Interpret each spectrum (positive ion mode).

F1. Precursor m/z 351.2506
strong (>30%): 351.249 [precursor]
medium (5-30%): 291.229 [C17H32NaO2+ (C2H4O2 lost)] 227.201 [C14H27O2+]
weak (<5%): 291.200 228.202 176.206 125.977 121.101 [C9H13+] 98.984 95.085 [C7H11+] 89.060 87.044 [C4H7O2+] 83.010 [C2H4NaO2+] 81.070 [C6H9+] 57.070 [C4H9+]
-> Ion formula probably C19H36NaO4+. Another ion of the same compound would help confirm this. Estimated probability 0.67. RT 7.9 min.

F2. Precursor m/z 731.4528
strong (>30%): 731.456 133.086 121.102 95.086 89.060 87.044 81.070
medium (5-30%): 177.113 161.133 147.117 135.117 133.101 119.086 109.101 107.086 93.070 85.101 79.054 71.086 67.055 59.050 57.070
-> Small ions: 161.133 C12H17+, 147.117 C11H15+, 135.117 C10H15+, 121.102 C9H13+, 119.086 C9H11+, 109.101 C8H13+, 107.086 C8H11+, 95.086 C7H11+, 93.070 C7H9+, 89.060 C4H9O2+, 87.044 C4H7O2+, 85.101 C6H13+, 81.070 C6H9+, 79.054 C6H7+, 71.086 C5H11+, 67.055 C5H7+, 59.050 C3H7O+, 57.070 C4H9+. Commonly read as 89.060 (polyethylene glycol unit), though other structures fit. RT 8.0 min.

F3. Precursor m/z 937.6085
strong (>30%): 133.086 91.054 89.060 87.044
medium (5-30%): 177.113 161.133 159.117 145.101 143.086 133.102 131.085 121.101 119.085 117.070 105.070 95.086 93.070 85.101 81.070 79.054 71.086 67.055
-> Small ions: 161.133 C12H17+, 159.117 C12H15+, 145.101 C11H13+, 143.086 C11H11+, 131.085 C10H11+, 121.101 C9H13+, 119.085 C9H11+, 117.070 C9H9+, 105.070 C8H9+, 95.086 C7H11+, 93.070 C7H9+, 91.054 C7H7+, 89.060 C4H9O2+, 87.044 C4H7O2+, 85.101 C6H13+, 81.070 C6H9+, 79.054 C6H7+, 71.086 C5H11+, 67.055 C5H7+. Commonly read as 91.054 (benzyl or tropylium), 89.060 (polyethylene glycol unit), though other structures fit. RT 7.9 min.

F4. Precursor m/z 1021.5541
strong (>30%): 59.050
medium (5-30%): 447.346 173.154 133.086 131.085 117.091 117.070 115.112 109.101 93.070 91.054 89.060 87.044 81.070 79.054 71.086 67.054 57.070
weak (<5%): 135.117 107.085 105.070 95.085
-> Small ions: 131.085 C10H11+, 117.070 C9H9+, 109.101 C8H13+, 93.070 C7H9+, 91.054 C7H7+, 89.060 C4H9O2+, 87.044 C4H7O2+, 81.070 C6H9+, 79.054 C6H7+, 71.086 C5H11+, 67.054 C5H7+, 59.050 C3H7O+, 57.070 C4H9+. Commonly read as 89.060 (polyethylene glycol unit), though other structures fit. RT 8.6 min.

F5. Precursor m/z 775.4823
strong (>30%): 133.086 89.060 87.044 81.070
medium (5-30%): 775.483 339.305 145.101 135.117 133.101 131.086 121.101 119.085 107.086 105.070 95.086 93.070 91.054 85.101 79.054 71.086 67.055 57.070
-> Small ions: 145.101 C11H13+, 135.117 C10H15+, 131.086 C10H11+, 121.101 C9H13+, 119.085 C9H11+, 107.086 C8H11+, 105.070 C8H9+, 95.086 C7H11+, 93.070 C7H9+, 91.054 C7H7+, 89.060 C4H9O2+, 87.044 C4H7O2+, 85.101 C6H13+, 81.070 C6H9+, 79.054 C6H7+, 71.086 C5H11+, 67.055 C5H7+, 57.070 C4H9+. Commonly read as 89.060 (polyethylene glycol unit), though other structures fit. RT 8.0 min.

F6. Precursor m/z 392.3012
strong (>30%): 255.232 [C16H31O2+]
medium (5-30%): 256.235 227.201 [C14H27O2+] 149.023
weak (<5%): 357.263 167.034 150.027 135.117 123.117 121.102 109.101 107.086 103.039 97.101 95.086 [C7H11+] 87.044 85.101 81.070 71.086 69.070 67.055 57.070 [C4H9+]
-> Ion formula probably C20H42NO6+. Estimated probability 0.61. RT 7.4 min.
Candidates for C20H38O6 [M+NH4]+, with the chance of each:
CCCCCCCCCCCCCC(=O)OCCOCCOCC(=O)O (in silico) 0.15
other 0.85

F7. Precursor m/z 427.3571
strong (>30%): 165.091 [C10H13O2+]
medium (5-30%): 205.122 [C13H17O2+] 95.086 [C7H11+] 85.029 [C4H5O2+]
weak (<5%): 427.359 [precursor] 191.106 179.107 177.091 166.094 149.133 137.132 137.096 123.117 111.117 109.101 97.101 83.086 81.070 [C6H9+] 69.070 67.055 60.081 57.070
-> Likely formula C29H46O2 ([M+H]+, ion C29H47O2+). Likely class: Prenol lipids. Estimated probability 0.70. RT 7.0 min.
Candidates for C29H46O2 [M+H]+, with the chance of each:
CC(C)=CCCC(C)=CCCC(C)CCCC1(C)CCc2c(C)c(O)c(C)c(C)c2O1 0.45
CC(C)=CCCC(C)=CCCC(C)=CCCC(C)CCc1c(C)c(O)c(C)c(C)c1O 0.06
other 0.49

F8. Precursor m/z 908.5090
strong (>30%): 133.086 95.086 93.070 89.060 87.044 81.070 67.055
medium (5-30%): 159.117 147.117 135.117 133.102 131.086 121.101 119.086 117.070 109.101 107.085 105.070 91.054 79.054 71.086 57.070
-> Small ions: 159.117 C12H15+, 147.117 C11H15+, 135.117 C10H15+, 131.086 C10H11+, 121.101 C9H13+, 119.086 C9H11+, 117.070 C9H9+, 109.101 C8H13+, 107.085 C8H11+, 105.070 C8H9+, 95.086 C7H11+, 93.070 C7H9+, 91.054 C7H7+, 89.060 C4H9O2+, 87.044 C4H7O2+, 81.070 C6H9+, 79.054 C6H7+, 71.086 C5H11+, 67.055 C5H7+, 57.070 C4H9+. Commonly read as 91.054 (benzyl or tropylium), 89.060 (polyethylene glycol unit), though other structures fit. RT 8.0 min.

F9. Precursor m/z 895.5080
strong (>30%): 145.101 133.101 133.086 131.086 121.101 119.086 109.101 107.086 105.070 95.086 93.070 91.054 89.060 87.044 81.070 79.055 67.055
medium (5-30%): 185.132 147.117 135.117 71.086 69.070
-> Small ions: 147.117 C11H15+, 145.101 C11H13+, 135.117 C10H15+, 131.086 C10H11+, 121.101 C9H13+, 119.086 C9H11+, 109.101 C8H13+, 107.086 C8H11+, 105.070 C8H9+, 95.086 C7H11+, 93.070 C7H9+, 91.054 C7H7+, 89.060 C4H9O2+, 87.044 C4H7O2+, 81.070 C6H9+, 79.055 C6H7+, 71.086 C5H11+, 69.070 C5H9+, 67.055 C5H7+. Commonly read as 91.054 (benzyl or tropylium), 89.060 (polyethylene glycol unit), though other structures fit. RT 7.9 min.

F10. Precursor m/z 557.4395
strong (>30%): 557.443 [precursor] 59.050 [C3H7O+]
medium (5-30%): 548.137 287.892 57.070 [C4H9+] 56.896
-> Tentatively CCCCCCCCCCCCCCCCCCOCCOCCOCCOCCOCCOCCO or a related isomer (C30H62O7, [M+Na]+). Likely class: Organooxygen compounds. Another ion of the same compound would help confirm this. Estimated probability 0.59. RT 9.0 min.

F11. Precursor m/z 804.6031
strong (>30%): 133.086 89.060 [C4H9O2+]
medium (5-30%): 447.347 177.112 [C8H17O4+] 117.091 [C6H13O2+] 87.044 [C4H7O2+] 85.101 [C6H13+] 73.065 [C4H9O+] 71.086 [C5H11+] 57.070 [C4H9+]
weak (<5%): 285.278 221.138 134.089 131.071 [C6H11O3+] 111.117 97.101 [C7H13+] 95.086 90.063 83.086 [C6H11+] 73.029 [C3H5O2+] 69.070 [C5H9+] 59.050
-> Tentatively CCCCCCCCCCCCCCOCCOCCOCCOCCOCCOCCOCCOCCOCCOCCOCCOCCOCCO or a related isomer (C40H82O14, [M+NH4]+). Likely class: Organooxygen compounds. Estimated probability 0.51. RT 7.6 min.
Candidates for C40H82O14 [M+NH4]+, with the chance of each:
CCCCCCCCCCCCCCOCCOCCOCCOCCOCCOCCOCCOCCOCCOCCOCCOCCOCCO 0.51
other 0.49

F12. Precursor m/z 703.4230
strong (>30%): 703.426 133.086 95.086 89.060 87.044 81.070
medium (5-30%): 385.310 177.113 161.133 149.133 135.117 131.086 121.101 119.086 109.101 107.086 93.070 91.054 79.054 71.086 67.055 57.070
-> Small ions: 161.133 C12H17+, 149.133 C11H17+, 135.117 C10H15+, 131.086 C10H11+, 121.101 C9H13+, 119.086 C9H11+, 109.101 C8H13+, 107.086 C8H11+, 95.086 C7H11+, 93.070 C7H9+, 91.054 C7H7+, 89.060 C4H9O2+, 87.044 C4H7O2+, 81.070 C6H9+, 79.054 C6H7+, 71.086 C5H11+, 67.055 C5H7+, 57.070 C4H9+. Commonly read as 91.054 (benzyl or tropylium), 89.060 (polyethylene glycol unit), though other structures fit. Formula candidates: C36H63O13+, score 0.17. RT 7.5 min.

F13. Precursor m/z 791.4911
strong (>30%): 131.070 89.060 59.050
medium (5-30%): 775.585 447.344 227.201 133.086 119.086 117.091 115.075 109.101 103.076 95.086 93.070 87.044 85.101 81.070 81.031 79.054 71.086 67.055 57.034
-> Small ions: 119.086 C9H11+, 109.101 C8H13+, 103.076 C5H11O2+, 95.086 C7H11+, 93.070 C7H9+, 89.060 C4H9O2+, 87.044 C4H7O2+, 85.101 C6H13+, 81.070 C6H9+, 79.054 C6H7+, 71.086 C5H11+, 67.055 C5H7+, 59.050 C3H7O+, 57.034 C3H5O+. Commonly read as 89.060 (polyethylene glycol unit), though other structures fit. RT 8.7 min.

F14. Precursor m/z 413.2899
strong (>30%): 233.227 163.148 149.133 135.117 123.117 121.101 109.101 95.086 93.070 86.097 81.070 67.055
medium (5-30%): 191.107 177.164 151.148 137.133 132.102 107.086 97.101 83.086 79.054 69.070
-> Precursor loses C6H12O6 to 233.227. Small ions: 163.148 C12H19+, 151.148 C11H19+, 149.133 C11H17+, 137.133 C10H17+, 135.117 C10H15+, 123.117 C9H15+, 121.101 C9H13+, 109.101 C8H13+, 107.086 C8H11+, 97.101 C7H13+, 95.086 C7H11+, 93.070 C7H9+, 86.097 C5H12N+, 83.086 C6H11+, 81.070 C6H9+, 79.054 C6H7+, 69.070 C5H9+, 67.055 C5H7+. Commonly read as 86.097 (leucine or isoleucine immonium), though other structures fit. RT 7.1 min.

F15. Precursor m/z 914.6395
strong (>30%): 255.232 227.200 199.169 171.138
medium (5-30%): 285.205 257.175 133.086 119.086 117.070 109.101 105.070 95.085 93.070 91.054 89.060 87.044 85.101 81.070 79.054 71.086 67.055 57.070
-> Small ions: 119.086 C9H11+, 117.070 C9H9+, 109.101 C8H13+, 105.070 C8H9+, 95.085 C7H11+, 93.070 C7H9+, 91.054 C7H7+, 89.060 C4H9O2+, 87.044 C4H7O2+, 85.101 C6H13+, 81.070 C6H9+, 79.054 C6H7+, 71.086 C5H11+, 67.055 C5H7+, 57.070 C4H9+. Commonly read as 89.060 (polyethylene glycol unit), though other structures fit. RT 8.8 min.

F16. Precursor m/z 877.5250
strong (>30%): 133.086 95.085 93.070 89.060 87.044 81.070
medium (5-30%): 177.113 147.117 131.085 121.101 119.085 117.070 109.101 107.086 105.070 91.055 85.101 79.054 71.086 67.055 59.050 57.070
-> Small ions: 147.117 C11H15+, 131.085 C10H11+, 121.101 C9H13+, 119.085 C9H11+, 117.070 C9H9+, 109.101 C8H13+, 107.086 C8H11+, 105.070 C8H9+, 95.085 C7H11+, 93.070 C7H9+, 91.055 C7H7+, 89.060 C4H9O2+, 87.044 C4H7O2+, 85.101 C6H13+, 81.070 C6H9+, 79.054 C6H7+, 71.086 C5H11+, 67.055 C5H7+, 59.050 C3H7O+, 57.070 C4H9+. Commonly read as 89.060 (polyethylene glycol unit), though other structures fit. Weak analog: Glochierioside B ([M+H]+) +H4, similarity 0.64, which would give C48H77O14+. RT 8.7 min.

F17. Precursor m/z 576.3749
strong (>30%): 259.242 [C19H31+] 161.133 [C12H17+] 147.117 [C11H15+] 133.101 133.086 121.101 [C9H13+] 119.086 [C9H11+] 109.101 [C8H13+] 95.086 [C7H11+] 89.060 [C4H9O2+] 87.044 [C4H7O2+] 81.070 [C6H9+] 71.086 [C5H11+] 67.055 [C5H7+] 57.070 [C4H9+]
medium (5-30%): 175.148 [C13H19+] 149.133 [C11H17+] 135.117 [C10H15+] 107.086 [C8H11+] 105.070 [C8H9+] 93.070 [C7H9+] 85.101 [C6H13+]
-> Likely formula C29H50O10 ([M+NH4]+, ion C29H54NO10+). Estimated probability 0.76. RT 7.5 min.

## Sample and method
Species: Homo sapiens
Instrument: Q Exactive
Study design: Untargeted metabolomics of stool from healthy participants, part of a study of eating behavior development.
Material: stool
Extract: ethanol-water (9:1)
Method: C18 RP-UHPLC, Q Exactive, positive mode
Clinical group: healthy
Data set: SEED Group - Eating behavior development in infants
Tags: Metabolomics
